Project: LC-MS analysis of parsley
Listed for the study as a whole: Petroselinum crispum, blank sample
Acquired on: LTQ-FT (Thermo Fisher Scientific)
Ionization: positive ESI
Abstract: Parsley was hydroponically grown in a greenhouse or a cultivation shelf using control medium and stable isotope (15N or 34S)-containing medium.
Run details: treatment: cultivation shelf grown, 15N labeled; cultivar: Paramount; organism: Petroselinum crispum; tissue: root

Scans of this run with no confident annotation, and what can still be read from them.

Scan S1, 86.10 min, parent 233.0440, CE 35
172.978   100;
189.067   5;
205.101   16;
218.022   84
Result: Reads as inorganic or metal-containing ion. A better scan would help confirm this.

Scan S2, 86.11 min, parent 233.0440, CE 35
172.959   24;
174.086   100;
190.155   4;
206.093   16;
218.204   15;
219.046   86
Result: Reads as inorganic or metal-containing ion. A better scan would help confirm this.

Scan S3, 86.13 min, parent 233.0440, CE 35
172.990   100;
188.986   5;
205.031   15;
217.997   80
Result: Reads as inorganic or metal-containing ion. A better scan would help confirm this.

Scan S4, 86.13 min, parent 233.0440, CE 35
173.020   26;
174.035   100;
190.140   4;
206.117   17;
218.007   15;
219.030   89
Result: Reads as inorganic or metal-containing ion. A better scan would help confirm this.

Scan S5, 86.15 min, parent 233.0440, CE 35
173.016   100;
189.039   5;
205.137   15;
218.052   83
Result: Reads as inorganic or metal-containing ion. A better scan would help confirm this.

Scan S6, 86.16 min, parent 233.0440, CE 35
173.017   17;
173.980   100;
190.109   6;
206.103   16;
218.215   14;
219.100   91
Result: Reads as inorganic or metal-containing ion. A better scan would help confirm this.

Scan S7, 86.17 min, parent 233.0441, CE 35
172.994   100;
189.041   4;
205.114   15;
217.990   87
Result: Reads as inorganic or metal-containing ion. A better scan would help confirm this.

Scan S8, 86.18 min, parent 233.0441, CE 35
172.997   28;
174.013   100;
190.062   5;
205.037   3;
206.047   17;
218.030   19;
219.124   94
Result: Reads as inorganic or metal-containing ion. A better scan would help confirm this.

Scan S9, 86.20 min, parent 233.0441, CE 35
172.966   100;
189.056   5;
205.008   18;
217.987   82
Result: Reads as inorganic or metal-containing ion.

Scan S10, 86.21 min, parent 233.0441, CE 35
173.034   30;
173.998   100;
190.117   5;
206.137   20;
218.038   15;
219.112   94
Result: Reads as inorganic or metal-containing ion. A better scan would help confirm this.

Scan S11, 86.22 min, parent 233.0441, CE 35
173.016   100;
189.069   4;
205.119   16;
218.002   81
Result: Reads as inorganic or metal-containing ion. A better scan would help confirm this.

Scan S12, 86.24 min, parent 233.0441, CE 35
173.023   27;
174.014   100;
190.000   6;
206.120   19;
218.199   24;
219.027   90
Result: Reads as inorganic or metal-containing ion. A better scan would help confirm this.

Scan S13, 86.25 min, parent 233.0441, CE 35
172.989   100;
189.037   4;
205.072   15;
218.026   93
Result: Reads as inorganic or metal-containing ion. A better scan would help confirm this.

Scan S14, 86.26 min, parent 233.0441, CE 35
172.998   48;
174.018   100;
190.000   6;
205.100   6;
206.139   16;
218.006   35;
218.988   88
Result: Reads as inorganic or metal-containing ion. A better scan would help confirm this.

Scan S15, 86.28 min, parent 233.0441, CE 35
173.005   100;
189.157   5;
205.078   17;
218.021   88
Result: Reads as inorganic or metal-containing ion. A better scan would help confirm this.

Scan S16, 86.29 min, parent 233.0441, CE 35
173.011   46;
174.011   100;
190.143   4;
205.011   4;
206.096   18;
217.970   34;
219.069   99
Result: Reads as inorganic or metal-containing ion. A better scan would help confirm this.

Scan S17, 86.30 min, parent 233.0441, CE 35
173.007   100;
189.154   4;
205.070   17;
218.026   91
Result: Reads as inorganic or metal-containing ion. A better scan would help confirm this.

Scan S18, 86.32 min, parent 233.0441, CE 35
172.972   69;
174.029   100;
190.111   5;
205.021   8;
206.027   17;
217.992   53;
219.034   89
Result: Reads as inorganic or metal-containing ion. A better scan would help confirm this.

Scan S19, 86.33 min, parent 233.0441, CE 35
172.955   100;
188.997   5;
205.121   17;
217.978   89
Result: Reads as inorganic or metal-containing ion. A better scan would help confirm this.
